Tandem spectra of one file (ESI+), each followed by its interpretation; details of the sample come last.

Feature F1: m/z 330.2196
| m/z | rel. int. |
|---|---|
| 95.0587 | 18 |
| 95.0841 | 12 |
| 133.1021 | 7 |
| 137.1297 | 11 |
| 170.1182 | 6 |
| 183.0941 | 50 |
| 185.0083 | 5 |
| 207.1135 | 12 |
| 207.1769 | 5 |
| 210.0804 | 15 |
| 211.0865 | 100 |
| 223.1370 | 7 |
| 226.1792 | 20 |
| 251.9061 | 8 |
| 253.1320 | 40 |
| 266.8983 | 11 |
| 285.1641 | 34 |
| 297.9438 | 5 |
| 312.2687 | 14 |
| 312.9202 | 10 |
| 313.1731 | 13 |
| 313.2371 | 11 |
No annotation. RT = 877 s

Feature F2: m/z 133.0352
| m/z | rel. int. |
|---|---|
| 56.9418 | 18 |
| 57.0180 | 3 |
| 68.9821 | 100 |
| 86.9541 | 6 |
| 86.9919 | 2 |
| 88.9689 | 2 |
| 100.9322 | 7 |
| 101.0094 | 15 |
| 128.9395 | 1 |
Reads as magnesium adduct ion (MgC3H9O4+). RT = 879 s

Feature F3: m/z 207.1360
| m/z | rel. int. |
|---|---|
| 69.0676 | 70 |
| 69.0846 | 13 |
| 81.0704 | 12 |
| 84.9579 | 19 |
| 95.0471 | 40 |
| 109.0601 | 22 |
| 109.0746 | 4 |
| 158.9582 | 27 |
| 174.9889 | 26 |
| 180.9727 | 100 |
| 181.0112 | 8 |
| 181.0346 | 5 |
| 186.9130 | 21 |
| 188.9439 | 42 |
Ion formula probably C11H20NaO2+. This ion alone may not settle the call. Much of the strong signal is not assigned to this ion. RT = 881 s

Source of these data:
Source: Mus musculus
Acquired on: 6545 Q-TOF LC/MS
Health: healthy
Latitude and longitude as deposited: 40.00 N, 83.02 W
Treatment: untreated control
Extract: chloroform-methanol-water (1:3:1)
Material: bronchoalveolar lavage fluid
Title: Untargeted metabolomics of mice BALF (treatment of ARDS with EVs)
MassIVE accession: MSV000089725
